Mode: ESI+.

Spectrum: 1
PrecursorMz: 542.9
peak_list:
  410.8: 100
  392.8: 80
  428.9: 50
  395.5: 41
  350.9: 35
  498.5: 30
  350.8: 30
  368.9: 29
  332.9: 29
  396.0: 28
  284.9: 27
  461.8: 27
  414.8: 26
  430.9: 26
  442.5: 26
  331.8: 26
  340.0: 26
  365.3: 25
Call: Likely inorganic or metal-containing ion. It comes off at 1.1 min.

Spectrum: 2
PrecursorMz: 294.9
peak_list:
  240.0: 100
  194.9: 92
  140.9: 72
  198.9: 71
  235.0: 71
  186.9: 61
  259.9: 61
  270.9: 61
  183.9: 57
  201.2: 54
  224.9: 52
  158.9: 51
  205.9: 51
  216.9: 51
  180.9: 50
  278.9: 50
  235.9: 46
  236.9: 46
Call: Likely inorganic or metal-containing ion. It comes off at 1.1 min.

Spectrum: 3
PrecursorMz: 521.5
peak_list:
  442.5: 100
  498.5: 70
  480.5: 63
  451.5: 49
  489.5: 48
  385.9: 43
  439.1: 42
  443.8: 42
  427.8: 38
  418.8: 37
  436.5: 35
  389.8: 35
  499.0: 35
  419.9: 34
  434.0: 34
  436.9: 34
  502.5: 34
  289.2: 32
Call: Likely inorganic or metal-containing ion. It comes off at 1.1 min.

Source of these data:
Organisms in the study include: Acropora yongei, Pocillopora damicornis, Bryopsis, Halimeda
Mass spectrometer: maXis
Method: maXis instrument
Dataset: coral-algae laboratory interaction experiments
MassIVE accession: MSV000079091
